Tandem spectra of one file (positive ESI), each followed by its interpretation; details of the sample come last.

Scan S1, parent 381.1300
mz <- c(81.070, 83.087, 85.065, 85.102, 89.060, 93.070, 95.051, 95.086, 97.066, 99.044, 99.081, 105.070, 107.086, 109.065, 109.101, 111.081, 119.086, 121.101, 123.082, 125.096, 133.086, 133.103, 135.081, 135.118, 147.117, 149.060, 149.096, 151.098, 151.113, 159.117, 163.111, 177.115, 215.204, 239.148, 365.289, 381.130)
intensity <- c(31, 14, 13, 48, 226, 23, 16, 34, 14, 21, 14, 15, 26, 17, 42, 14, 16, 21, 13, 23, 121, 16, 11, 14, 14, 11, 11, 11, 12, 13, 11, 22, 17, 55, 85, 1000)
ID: C20H22NaO6+; most likely C20H22O6 as [M+Na]+. No structure assigned. This scan alone may not settle the call. Retention time: 304 s.
Possible structures for C20H22O6 [M+Na]+ (probability): Triptonide, CC(C)C12OC1C1OC13C1(C)CCC4=C(COC4=O)C1CC1OC13C2=O: 0.14 | pinoresinol, COc1cc(C2OCC3C(c4ccc(O)c(OC)c4)OCC23)ccc1O: 0.05 | other: 0.81

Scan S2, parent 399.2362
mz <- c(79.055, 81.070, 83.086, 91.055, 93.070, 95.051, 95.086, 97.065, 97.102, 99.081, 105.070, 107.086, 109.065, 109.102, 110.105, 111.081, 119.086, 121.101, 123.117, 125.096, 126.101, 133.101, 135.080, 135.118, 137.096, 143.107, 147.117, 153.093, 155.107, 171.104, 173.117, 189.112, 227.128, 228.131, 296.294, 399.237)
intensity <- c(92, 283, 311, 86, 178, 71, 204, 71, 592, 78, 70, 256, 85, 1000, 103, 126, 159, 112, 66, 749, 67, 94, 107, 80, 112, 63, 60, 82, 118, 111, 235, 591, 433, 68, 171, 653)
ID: C21H35O7+; most likely C21H34O7 as [M+H]+. No structure assigned. Retention time: 304 s.

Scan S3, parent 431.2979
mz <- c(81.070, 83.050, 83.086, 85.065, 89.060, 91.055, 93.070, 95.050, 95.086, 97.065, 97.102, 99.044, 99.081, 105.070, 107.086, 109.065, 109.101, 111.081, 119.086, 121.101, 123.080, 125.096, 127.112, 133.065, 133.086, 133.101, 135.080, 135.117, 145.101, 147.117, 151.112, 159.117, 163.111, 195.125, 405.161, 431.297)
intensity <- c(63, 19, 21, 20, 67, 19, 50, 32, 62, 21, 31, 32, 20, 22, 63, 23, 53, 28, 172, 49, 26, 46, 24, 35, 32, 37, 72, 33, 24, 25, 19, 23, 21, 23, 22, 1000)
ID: Tentative composition C21H44NaO7+. This ion alone may not settle the call. Retention time: 305 s.

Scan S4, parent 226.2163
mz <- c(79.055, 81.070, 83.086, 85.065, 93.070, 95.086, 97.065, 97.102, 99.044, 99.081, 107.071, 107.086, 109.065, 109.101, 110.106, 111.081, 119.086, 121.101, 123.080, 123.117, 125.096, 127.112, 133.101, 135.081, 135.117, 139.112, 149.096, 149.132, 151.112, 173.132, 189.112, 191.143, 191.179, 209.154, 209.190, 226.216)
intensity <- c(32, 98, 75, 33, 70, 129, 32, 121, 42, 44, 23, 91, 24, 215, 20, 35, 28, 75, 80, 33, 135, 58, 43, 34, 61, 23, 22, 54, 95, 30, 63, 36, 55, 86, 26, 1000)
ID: Mass differences fit NH3 to 209.190, H2O + NH3 to 191.179. Tentative composition C14H28NO+. Possibly formed in the source. Retention time: 305 s.

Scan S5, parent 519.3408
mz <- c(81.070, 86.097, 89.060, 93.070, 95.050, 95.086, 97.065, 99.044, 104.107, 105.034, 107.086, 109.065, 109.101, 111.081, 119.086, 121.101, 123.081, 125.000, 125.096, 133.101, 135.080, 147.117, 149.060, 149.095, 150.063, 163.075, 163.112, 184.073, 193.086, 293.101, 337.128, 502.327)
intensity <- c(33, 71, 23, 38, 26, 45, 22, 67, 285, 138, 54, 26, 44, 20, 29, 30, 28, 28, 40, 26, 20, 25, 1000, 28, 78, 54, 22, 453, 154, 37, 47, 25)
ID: Fragments with one fitting formula: 104.107 C5H14NO+, 99.044 C5H7O2+, 86.097 C5H12N+. Commonly read as 104.107 (choline), though other structures fit. Ranked ion formulas (unconfirmed): C29H47N2O6+ 0.12. Retention time: 306 s.

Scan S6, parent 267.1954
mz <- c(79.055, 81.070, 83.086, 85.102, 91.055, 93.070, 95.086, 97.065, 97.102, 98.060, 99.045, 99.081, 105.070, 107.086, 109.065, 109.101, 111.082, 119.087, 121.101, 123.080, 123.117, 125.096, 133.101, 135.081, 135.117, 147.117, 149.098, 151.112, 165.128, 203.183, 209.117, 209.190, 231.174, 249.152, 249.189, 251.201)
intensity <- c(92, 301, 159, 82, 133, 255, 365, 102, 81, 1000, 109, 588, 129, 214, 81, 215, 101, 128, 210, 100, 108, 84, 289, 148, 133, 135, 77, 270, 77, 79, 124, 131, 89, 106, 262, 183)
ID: C16H27O3+; most likely C16H26O3 as [M+H]+. No structure assigned. Retention time: 306 s.

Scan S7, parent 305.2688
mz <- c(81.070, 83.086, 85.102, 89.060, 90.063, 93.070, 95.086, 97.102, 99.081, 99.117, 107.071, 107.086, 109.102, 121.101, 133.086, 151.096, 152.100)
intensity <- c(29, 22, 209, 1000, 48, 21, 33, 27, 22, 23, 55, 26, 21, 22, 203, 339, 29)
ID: Likely 2-[2-(2-undecoxyethoxy)ethoxy]ethanol, CCCCCCCCCCCOCCOCCOCCO or a close isomer (C17H36O4, [M+H]+). Likely class: Organooxygen compounds. Retention time: 306 s.
Possible structures for C17H36O4 [M+H]+ (probability): 2-[2-(2-undecoxyethoxy)ethoxy]ethanol, CCCCCCCCCCCOCCOCCOCCO: 0.70 | 2-[2-[2-(8-methyldecoxy)ethoxy]ethoxy]ethanol, CCC(C)CCCCCCCOCCOCCOCCO: 0.03 | other: 0.27

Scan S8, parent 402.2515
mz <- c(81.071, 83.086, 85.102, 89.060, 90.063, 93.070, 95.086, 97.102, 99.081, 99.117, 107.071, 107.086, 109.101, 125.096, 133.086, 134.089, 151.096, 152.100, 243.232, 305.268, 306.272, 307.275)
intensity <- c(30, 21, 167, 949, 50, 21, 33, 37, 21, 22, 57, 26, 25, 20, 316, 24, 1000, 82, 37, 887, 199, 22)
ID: C17H40NO7S+; most likely C17H36O7S as [M+NH4]+. No structure assigned. Retention time: 307 s.
Possible structures for C17H36O7S [M+NH4]+ (probability): 2-[2-(2-undecoxyethoxy)ethoxy]ethyl hydrogen sulfate, CCCCCCCCCCCOCCOCCOCCOS(=O)(=O)O: 0.38 | other: 0.62

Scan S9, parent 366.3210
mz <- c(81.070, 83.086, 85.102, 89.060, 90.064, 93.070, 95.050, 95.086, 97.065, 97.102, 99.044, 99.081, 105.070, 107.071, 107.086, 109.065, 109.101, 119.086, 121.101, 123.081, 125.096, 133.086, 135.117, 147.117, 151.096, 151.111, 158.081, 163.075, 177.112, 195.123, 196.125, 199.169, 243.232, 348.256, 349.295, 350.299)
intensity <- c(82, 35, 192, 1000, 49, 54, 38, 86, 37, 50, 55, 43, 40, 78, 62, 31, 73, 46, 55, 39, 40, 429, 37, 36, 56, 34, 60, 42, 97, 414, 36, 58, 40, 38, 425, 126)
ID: Mass differences fit NH3 to 349.295. Tentatively 2-[2-[2-(2-undecoxyethoxy)ethoxy]ethoxy]ethanol, CCCCCCCCCCCOCCOCCOCCOCCO or a related isomer (C19H40O5, [M+NH4]+). Retention time: 307 s.
Possible structures for C19H40O5 [M+NH4]+ (probability): 2-[2-[2-(2-undecoxyethoxy)ethoxy]ethoxy]ethanol, CCCCCCCCCCCOCCOCCOCCOCCO: 0.27 | other: 0.73

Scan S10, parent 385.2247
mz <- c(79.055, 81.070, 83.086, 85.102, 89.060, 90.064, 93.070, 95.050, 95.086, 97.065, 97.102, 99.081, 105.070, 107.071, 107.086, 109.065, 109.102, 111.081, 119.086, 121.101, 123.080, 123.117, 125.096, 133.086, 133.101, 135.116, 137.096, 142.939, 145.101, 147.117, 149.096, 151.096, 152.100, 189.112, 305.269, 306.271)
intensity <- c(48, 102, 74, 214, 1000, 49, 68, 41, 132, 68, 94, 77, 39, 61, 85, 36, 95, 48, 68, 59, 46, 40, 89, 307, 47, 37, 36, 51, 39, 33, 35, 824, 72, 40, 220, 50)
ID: Mass differences fit SO3 to 305.269. Tentative composition C17H37O7S+. This ion alone may not settle the call. Retention time: 307 s.

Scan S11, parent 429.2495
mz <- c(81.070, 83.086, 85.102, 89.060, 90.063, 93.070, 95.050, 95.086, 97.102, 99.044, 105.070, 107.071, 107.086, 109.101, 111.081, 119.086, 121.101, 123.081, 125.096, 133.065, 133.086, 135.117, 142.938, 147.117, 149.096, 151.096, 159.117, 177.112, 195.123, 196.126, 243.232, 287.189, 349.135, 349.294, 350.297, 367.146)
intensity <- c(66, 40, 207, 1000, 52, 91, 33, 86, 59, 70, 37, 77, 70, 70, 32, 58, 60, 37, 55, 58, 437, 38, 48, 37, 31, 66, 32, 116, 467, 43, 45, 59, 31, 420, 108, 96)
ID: Mass differences fit SO3 to 349.294. Tentative composition C19H41O8S+. Retention time: 308 s.
Possible structures for C19H40O8S [M+H]+ (probability): CCCCCCCCCCCOCCOCCOCCOCCOS(=O)(=O)O: 0.38 | other: 0.62

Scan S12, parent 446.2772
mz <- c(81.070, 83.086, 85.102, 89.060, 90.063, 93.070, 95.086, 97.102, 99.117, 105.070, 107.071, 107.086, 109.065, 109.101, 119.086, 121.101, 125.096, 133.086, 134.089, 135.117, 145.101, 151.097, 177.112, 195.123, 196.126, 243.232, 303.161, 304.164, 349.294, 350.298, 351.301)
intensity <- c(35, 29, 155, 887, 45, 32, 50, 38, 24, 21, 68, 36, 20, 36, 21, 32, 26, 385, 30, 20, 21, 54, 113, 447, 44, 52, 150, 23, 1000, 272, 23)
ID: Fragments with one fitting formula: 107.071 C4H11O3+, 89.060 C4H9O2+, 85.102 C6H13+. Commonly read as 89.060 (polyethylene glycol unit), though other structures fit. Retention time: 308 s.

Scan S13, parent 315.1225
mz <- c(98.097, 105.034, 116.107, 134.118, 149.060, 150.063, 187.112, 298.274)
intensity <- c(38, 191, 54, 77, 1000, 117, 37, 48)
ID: Likely Diethylene glycol dibenzoate, O=C(OCCOCCOC(=O)c1ccccc1)c1ccccc1 or a close isomer (C18H18O5, [M+H]+). Retention time: 309 s.
Possible structures for C18H18O5 [M+H]+ (probability): Diethylene glycol dibenzoate, O=C(OCCOCCOC(=O)c1ccccc1)c1ccccc1: 0.42 | other: 0.58

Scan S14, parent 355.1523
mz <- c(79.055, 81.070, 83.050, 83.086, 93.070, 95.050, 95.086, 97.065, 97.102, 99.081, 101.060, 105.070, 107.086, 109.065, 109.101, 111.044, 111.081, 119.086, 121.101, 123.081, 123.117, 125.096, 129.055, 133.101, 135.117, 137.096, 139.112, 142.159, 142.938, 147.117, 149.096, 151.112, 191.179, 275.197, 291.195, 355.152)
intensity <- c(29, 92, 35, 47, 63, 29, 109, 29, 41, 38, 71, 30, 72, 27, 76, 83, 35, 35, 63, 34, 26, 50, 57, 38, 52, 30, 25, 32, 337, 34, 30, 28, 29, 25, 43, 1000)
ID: Fragments with one fitting formula: 111.044 C6H7O2+, 95.086 C7H11+, 81.070 C6H9+. Retention time: 309 s.

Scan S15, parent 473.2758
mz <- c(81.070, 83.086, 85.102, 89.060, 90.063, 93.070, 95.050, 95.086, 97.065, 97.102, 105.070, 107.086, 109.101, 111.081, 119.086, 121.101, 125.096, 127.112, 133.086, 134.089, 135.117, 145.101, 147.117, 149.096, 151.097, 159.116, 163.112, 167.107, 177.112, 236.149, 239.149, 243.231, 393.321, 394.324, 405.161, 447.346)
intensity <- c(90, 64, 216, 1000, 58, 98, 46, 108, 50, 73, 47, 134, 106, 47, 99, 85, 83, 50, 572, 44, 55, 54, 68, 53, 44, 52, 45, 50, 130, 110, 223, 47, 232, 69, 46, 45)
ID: Mass differences fit SO3 to 393.321. Fragments with one fitting formula: 107.086 C8H11+, 89.060 C4H9O2+, 85.102 C6H13+. Commonly read as 89.060 (polyethylene glycol unit), though other structures fit. Ranked ion formulas (unconfirmed): C24H41O9+ 0.32. Retention time: 309 s.

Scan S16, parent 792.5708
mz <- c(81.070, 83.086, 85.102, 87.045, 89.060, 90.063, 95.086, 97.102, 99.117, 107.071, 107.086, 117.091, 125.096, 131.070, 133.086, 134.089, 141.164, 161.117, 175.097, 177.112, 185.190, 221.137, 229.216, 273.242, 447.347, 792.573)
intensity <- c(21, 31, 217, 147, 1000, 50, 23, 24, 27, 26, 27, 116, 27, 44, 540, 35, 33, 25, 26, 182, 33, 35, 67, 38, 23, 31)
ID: Tentatively CCCCCCCCCCOCCOCCOCCOCCOCCOCCOCCOCCOCCOCCOCCOCCOCCOCCO or a related isomer (C38H78O15, [M+NH4]+). Retention time: 311 s.
Possible structures for C38H78O15 [M+NH4]+ (probability): CCCCCCCCCCOCCOCCOCCOCCOCCOCCOCCOCCOCCOCCOCCOCCOCCOCCO: 0.68 | other: 0.32

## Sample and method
Sample origin: Homo sapiens
Acquired on: Q Exactive
Study design: Untargeted LC-MS/MS of human skin swabs collected after people interacted with public drinking fountains, as a course project.
This injection: material: skin swab
Data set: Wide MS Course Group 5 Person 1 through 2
